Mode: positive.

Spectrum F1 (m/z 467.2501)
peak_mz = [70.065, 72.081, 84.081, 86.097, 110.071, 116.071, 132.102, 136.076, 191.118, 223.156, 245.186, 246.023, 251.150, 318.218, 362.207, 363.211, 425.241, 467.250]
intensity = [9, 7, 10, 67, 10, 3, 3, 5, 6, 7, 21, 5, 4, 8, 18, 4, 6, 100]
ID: Ion formula probably C22H35N4O7+. Confidence 0.74. tR 1.8 min.
Peak formulas, by exact mass: 70.065 C4H8N+ | 72.081 C4H10N+ | 84.081 C5H10N+ | 86.097 C5H12N+ | 110.071 C5H8N3+ | 116.071 C5H10NO2+ | 132.102 C6H14NO2+ | 136.076 C8H10NO+ | 191.118 C11H15N2O+ | 223.156 C11H19N4O+ | 245.186 C12H25N2O3+ | 318.218 C18H28N3O2+ loss of C4H7NO5 | 362.207 C19H28N3O4+ loss of C3H7NO3 | 425.241 C20H33N4O6+ loss of C2H2O | 467.250 precursor

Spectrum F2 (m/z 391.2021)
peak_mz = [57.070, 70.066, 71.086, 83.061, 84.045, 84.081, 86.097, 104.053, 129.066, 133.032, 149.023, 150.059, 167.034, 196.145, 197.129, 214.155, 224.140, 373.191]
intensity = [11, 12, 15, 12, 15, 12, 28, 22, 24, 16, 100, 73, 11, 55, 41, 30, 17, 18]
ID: [M+H]+ of C16H30N4O5S; a weak lead is Gln-Leu-Met, CSCCC(NC(=O)C(CC(C)C)NC(=O)C(N)CCC(N)=O)C(=O)O or something close to it. Class: Polypeptides. Confidence 0.52. tR 1.7 min.
Peak formulas, by exact mass: 57.070 C4H9+ | 70.066 C4H8N+ | 71.086 C5H11+ | 83.061 C4H7N2+ | 84.045 C4H6NO+ | 84.081 C5H10N+ | 86.097 C5H12N+ | 104.053 C4H10NS+ | 129.066 C5H9N2O2+ | 133.032 C5H9O2S+ | 149.023 C8H5O3+ | 150.059 C5H12NO2S+ | 167.034 C8H7O4+ | 196.145 C10H18N3O+ loss of C6H13NO4S | 197.129 C10H17N2O2+ loss of C6H14N2O3S | 214.155 C10H20N3O2+ loss of C6H11NO3S | 224.140 C11H18N3O2+ loss of C5H13NO3S | 373.191 C16H29N4O4S+ loss of H2O
Structure candidates for C16H30N4O5S [M+H]+, most likely first: Gln-Leu-Met, CSCCC(NC(=O)C(CC(C)C)NC(=O)C(N)CCC(N)=O)C(=O)O (0.17) | Gln-Ile-Met, CCC(C)C(NC(=O)C(N)CCC(N)=O)C(=O)NC(CCSC)C(=O)O (0.14) | something else (0.69)

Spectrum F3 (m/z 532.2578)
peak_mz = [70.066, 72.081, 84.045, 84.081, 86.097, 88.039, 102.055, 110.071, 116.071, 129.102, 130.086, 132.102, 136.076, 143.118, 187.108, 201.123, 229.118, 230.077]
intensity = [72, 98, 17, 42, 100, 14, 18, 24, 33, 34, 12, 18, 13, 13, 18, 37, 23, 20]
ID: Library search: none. Formula: undetermined. By mass alone: 136.076 C8H10NO+, 129.102 C6H13N2O+, 116.071 C5H10NO2+, 102.055 C4H8NO2+, 88.039 C3H6NO2+, 86.097 C5H12N+, 84.081 C5H10N+, 84.045 C4H6NO+, 72.081 C4H10N+, 70.066 C4H8N+. Possible markers: 86.097 (leucine or isoleucine immonium), 84.081 (lysine or pipecolate immonium), 84.045 (glutamate or glutamine fragment). tR 1.7 min.

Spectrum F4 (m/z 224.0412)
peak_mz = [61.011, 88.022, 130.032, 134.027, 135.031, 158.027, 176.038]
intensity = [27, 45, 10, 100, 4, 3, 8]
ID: Tentatively 2-acetamido-3-(methylsulfanylmethylsulfanyl)propanoic acid, CSCSCC(NC(C)=O)C(=O)O (C7H13NO3S2, [M+H]+). Class: Carboxylic acids and derivatives. Confidence 0.68. tR 1.8 min.
Peak formulas, by exact mass: 61.011 C2H5S+ loss of C5H9NO3S | 88.022 C3H6NS+ loss of C4H8O3S | 130.032 C5H8NOS+ loss of C2H6O2S | 134.027 C4H8NO2S+ loss of C3H6OS | 176.038 C6H10NO3S+ loss of CH4S
Structure candidates for C7H13NO3S2 [M+H]+, most likely first: 2-acetamido-3-(methylsulfanylmethylsulfanyl)propanoic acid, CSCSCC(NC(C)=O)C(=O)O (0.68) | something else (0.32)

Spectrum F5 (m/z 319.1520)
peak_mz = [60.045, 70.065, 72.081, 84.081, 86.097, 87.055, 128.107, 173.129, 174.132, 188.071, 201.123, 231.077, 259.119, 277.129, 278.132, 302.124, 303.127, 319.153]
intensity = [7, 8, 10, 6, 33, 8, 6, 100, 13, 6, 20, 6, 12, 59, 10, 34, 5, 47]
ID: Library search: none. Formula candidates: C14H19N6O3+ (score 0.75, explains 88%). If right, neutral C14H18N6O3, [M+H]+. Assuming C14H19N6O3+: fragment formulas: 302.124 C14H16N5O3+, 277.129 C13H17N4O3+, 259.119 C13H15N4O2+, 231.077 C12H11N2O3+, 188.071 C11H10NO2+, 128.107 C7H14NO+, 87.055 C3H7N2O+, 86.097 C5H12N+, 84.081 C5H10N+, 72.081 C4H10N+, 70.065 C4H8N+, 60.045 C2H6NO+. tR 1.7 min.

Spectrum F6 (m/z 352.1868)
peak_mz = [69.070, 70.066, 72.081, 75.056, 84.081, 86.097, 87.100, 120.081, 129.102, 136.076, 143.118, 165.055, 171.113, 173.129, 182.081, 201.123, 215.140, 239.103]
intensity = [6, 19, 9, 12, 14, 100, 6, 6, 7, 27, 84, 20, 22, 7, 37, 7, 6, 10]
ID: [M+H]+ of C17H25N3O5; a weak lead is Gly-Ile-Tyr, CCC(C)C(NC(=O)CN)C(=O)NC(Cc1ccc(O)cc1)C(=O)O or something close to it. Confidence 0.51. tR 1.8 min.
Peak formulas, by exact mass: 69.070 C5H9+ | 70.066 C4H8N+ | 72.081 C4H10N+ | 75.056 C2H7N2O+ | 84.081 C5H10N+ | 86.097 C5H12N+ | 120.081 C8H10N+ | 129.102 C6H13N2O+ | 136.076 C8H10NO+ | 143.118 C7H15N2O+ | 165.055 C9H9O3+ loss of C8H17N3O2 | 171.113 C8H15N2O2+ loss of C9H11NO3 | 173.129 C8H17N2O2+ loss of C9H9NO3 | 182.081 C9H12NO3+ loss of C8H14N2O2 | 201.123 C9H17N2O3+ loss of C8H9NO2 | 215.140 C10H19N2O3+ loss of C7H7NO2 | 239.103 C11H15N2O4+ loss of C6H11NO
Structure candidates for C17H25N3O5 [M+H]+, most likely first: Gly-Leu-Tyr, CC(C)CC(NC(=O)CN)C(=O)NC(Cc1ccc(O)cc1)C(=O)O (0.07) | Gly-Ile-Tyr, CCC(C)C(NC(=O)CN)C(=O)NC(Cc1ccc(O)cc1)C(=O)O (0.06) | Ile-Gly-Tyr, CCC(C)C(N)C(=O)NCC(=O)NC(Cc1ccc(O)cc1)C(=O)O (0.06) | Leu-Gly-Tyr, CC(C)CC(N)C(=O)NCC(=O)NC(Cc1ccc(O)cc1)C(=O)O (0.05) | something else (0.76)

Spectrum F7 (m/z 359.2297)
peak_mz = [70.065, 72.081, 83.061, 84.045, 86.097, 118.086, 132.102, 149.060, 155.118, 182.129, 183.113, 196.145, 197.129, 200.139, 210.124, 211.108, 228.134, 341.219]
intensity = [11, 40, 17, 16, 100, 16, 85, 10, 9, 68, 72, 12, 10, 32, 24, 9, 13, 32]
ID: [M+H]+ of C16H30N4O5; a weak lead is Gln-Val-Leu, CC(C)CC(NC(=O)C(NC(=O)C(N)CCC(N)=O)C(C)C)C(=O)O or something close to it. Confidence 0.52. tR 1.8 min.
Peak formulas, by exact mass: 70.065 C4H8N+ | 72.081 C4H10N+ | 83.061 C4H7N2+ | 84.045 C4H6NO+ | 86.097 C5H12N+ | 118.086 C5H12NO2+ | 132.102 C6H14NO2+ | 149.060 C9H9O2+ | 155.118 C8H15N2O+ | 182.129 C9H16N3O+ loss of C7H15NO4 | 183.113 C9H15N2O2+ loss of C7H16N2O3 | 196.145 C10H18N3O+ loss of C6H13NO4 | 197.129 C10H17N2O2+ loss of C6H14N2O3 | 200.139 C9H18N3O2+ loss of C7H13NO3 | 210.124 C10H16N3O2+ loss of C6H15NO3 | 211.108 C10H15N2O3+ loss of C6H16N2O2 | 228.134 C10H18N3O3+ loss of C6H13NO2 | 341.219 C16H29N4O4+ loss of H2O
Structure candidates for C16H30N4O5 [M+H]+, most likely first: Gln-Val-Leu, CC(C)CC(NC(=O)C(NC(=O)C(N)CCC(N)=O)C(C)C)C(=O)O (0.33) | Gln-Val-Ile, CCC(C)C(NC(=O)C(NC(=O)C(N)CCC(N)=O)C(C)C)C(=O)O (0.12) | something else (0.55)

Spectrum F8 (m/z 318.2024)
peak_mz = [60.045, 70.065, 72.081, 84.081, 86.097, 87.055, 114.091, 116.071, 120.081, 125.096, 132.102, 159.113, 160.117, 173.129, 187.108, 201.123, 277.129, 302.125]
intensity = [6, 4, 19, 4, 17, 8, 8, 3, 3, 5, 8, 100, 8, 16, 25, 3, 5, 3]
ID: [M+H]+ of C14H27N3O5; a weak lead is Ser-Val-Leu, CC(C)CC(NC(=O)C(NC(=O)C(N)CO)C(C)C)C(=O)O or something close to it. Class: Carboxylic acids and derivatives. Confidence 0.52. tR 1.8 min.
Peak formulas, by exact mass: 60.045 C2H6NO+ | 70.065 C4H8N+ | 72.081 C4H10N+ | 86.097 C5H12N+ | 87.055 C3H7N2O+ | 114.091 C6H12NO+ | 125.096 C8H13O+ loss of C6H15N3O4 | 132.102 C6H14NO2+ loss of C8H14N2O3 | 159.113 C7H15N2O2+ loss of C7H13NO3 | 173.129 C8H17N2O2+ loss of C6H11NO3 | 187.108 C8H15N2O3+ loss of C6H13NO2
Structure candidates for C14H27N3O5 [M+H]+, most likely first: Ser-Val-Ile, CCC(C)C(NC(=O)C(NC(=O)C(N)CO)C(C)C)C(=O)O (0.20) | Ser-Val-Leu, CC(C)CC(NC(=O)C(NC(=O)C(N)CO)C(C)C)C(=O)O (0.15) | Ser-Leu-Val, CC(C)CC(NC(=O)C(N)CO)C(=O)NC(C(=O)O)C(C)C (0.07) | something else (0.58)

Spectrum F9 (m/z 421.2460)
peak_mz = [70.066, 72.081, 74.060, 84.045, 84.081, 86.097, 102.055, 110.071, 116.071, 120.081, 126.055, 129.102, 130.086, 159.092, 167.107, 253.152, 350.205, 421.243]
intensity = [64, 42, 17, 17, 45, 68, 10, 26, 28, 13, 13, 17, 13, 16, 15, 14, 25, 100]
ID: Ion formula probably C21H33N4O5+. Another ion of the same compound would help confirm this. Confidence 0.62. tR 1.7 min.
Peak formulas, by exact mass: 70.066 C4H8N+ | 72.081 C4H10N+ | 74.060 C3H8NO+ | 84.045 C4H6NO+ | 84.081 C5H10N+ | 86.097 C5H12N+ | 102.055 C4H8NO2+ | 110.071 C5H8N3+ | 116.071 C5H10NO2+ | 120.081 C8H10N+ | 126.055 C6H8NO2+ | 129.102 C6H13N2O+ | 130.086 C6H12NO2+ | 159.092 C10H11N2+ | 167.107 C10H15O2+ | 421.243 precursor

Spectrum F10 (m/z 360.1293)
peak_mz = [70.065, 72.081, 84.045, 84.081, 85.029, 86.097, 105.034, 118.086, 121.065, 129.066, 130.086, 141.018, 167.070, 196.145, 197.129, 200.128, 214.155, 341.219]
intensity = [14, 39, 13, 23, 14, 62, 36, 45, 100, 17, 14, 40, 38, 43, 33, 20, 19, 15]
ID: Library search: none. Formula: undetermined. By mass alone: 129.066 C5H9N2O2+, 118.086 C5H12NO2+, 86.097 C5H12N+, 85.029 C4H5O2+, 84.081 C5H10N+, 84.045 C4H6NO+, 72.081 C4H10N+, 70.065 C4H8N+. Possible markers: 86.097 (leucine or isoleucine immonium), 84.081 (lysine or pipecolate immonium). tR 1.7 min.

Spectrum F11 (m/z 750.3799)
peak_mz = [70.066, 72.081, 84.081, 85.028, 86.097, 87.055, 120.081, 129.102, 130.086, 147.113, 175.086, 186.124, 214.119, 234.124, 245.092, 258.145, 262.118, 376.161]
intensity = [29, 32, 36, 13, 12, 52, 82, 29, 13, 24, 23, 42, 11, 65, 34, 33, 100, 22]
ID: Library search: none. Formula: undetermined. By mass alone: 147.113 C6H15N2O2+, 120.081 C8H10N+, 87.055 C3H7N2O+, 86.097 C5H12N+, 85.028 C4H5O2+, 84.081 C5H10N+, 72.081 C4H10N+, 70.066 C4H8N+. Possible markers: 120.081 (phenylalanine immonium), 84.081 (lysine or pipecolate immonium), 70.066 (proline immonium). tR 1.7 min.

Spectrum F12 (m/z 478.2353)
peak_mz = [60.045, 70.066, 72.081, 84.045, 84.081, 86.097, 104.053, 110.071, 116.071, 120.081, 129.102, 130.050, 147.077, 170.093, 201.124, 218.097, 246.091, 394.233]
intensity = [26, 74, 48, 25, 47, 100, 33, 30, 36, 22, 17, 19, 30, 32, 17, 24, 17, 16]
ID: C19H36N5O7S+; most likely C19H35N5O7S as [M+H]+. No structure assigned. A better scan would help confirm this. Confidence 0.75. tR 1.7 min.
Peak formulas, by exact mass: 60.045 C2H6NO+ | 70.066 C4H8N+ | 72.081 C4H10N+ | 84.045 C4H6NO+ | 84.081 C5H10N+ | 86.097 C5H12N+ | 104.053 C4H10NS+ | 110.071 C5H8N3+ | 116.071 C5H10NO2+ | 120.081 C8H10N+ | 129.102 C6H13N2O+ | 130.050 C5H8NO3+ | 147.077 C5H11N2O3+ | 170.093 C7H12N3O2+ | 201.124 C9H17N2O3+

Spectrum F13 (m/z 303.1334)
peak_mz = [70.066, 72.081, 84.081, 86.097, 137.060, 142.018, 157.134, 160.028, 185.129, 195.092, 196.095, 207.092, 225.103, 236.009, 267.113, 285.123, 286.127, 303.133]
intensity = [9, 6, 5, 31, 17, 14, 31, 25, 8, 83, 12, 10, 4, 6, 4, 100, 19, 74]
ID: Tentatively Aspergillspin B, OCC(O)C(O)CC(O)c1nccc2c1[nH]c1ccccc12 (C16H18N2O4, [M+H]+). Confidence 0.60. tR 1.8 min.
Peak formulas, by exact mass: 70.066 C4H8N+ | 72.081 C4H10N+ | 84.081 C5H10N+ | 86.097 C5H12N+ | 137.060 C8H9O2+ loss of C8H10N2O2 | 195.092 C13H11N2+ loss of C3H8O4 | 207.092 C14H11N2+ loss of C2H8O4 | 225.103 C14H13N2O+ loss of C2H6O3 | 267.113 C16H15N2O2+ loss of 2 H2O | 285.123 C16H17N2O3+ loss of H2O | 303.133 precursor
Structure candidates for C16H18N2O4 [M+H]+, most likely first: Aspergillspin B, OCC(O)C(O)CC(O)c1nccc2c1[nH]c1ccccc12 (0.60) | something else (0.40)

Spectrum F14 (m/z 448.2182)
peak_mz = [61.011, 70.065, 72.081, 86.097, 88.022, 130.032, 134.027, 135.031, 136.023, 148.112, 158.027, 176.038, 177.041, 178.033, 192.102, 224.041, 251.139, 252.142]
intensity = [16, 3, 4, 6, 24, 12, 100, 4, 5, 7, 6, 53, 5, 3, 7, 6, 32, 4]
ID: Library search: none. Formula: undetermined. By mass alone: 148.112 C10H14N+, 86.097 C5H12N+. tR 1.8 min.

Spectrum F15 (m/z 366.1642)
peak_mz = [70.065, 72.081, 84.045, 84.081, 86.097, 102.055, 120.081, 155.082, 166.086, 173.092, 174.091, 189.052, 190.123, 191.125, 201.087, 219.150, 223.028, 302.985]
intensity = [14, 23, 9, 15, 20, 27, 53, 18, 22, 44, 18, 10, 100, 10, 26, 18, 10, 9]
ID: [M+H]+ of C17H23N3O6; a weak lead is Glu-Ala-Phe, CC(NC(=O)C(N)CCC(=O)O)C(=O)NC(Cc1ccccc1)C(=O)O or something close to it. Confidence 0.52. tR 1.7 min.
Peak formulas, by exact mass: 70.065 C4H8N+ | 72.081 C4H10N+ | 84.045 C4H6NO+ | 84.081 C5H10N+ | 86.097 C5H12N+ | 102.055 C4H8NO2+ | 120.081 C8H10N+ | 155.082 C7H11N2O2+ | 166.086 C9H12NO2+ | 173.092 C7H13N2O3+ loss of C10H11NO3 | 174.091 C11H12NO+ loss of C6H12N2O5 | 190.123 C12H16NO+ loss of C5H8N2O5 | 201.087 C8H13N2O4+ loss of C9H11NO2 | 219.150 C13H19N2O+ loss of C4H5NO5
Structure candidates for C17H23N3O6 [M+H]+, most likely first: Glu-Ala-Phe, CC(NC(=O)C(N)CCC(=O)O)C(=O)NC(Cc1ccccc1)C(=O)O (0.42) | something else (0.58)

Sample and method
Source: Mus musculus
Acquired on: QExactive
Run details: time: 1 week; strain: DBA/2J; material: feces
Dataset: Mouse Paroxetine administration
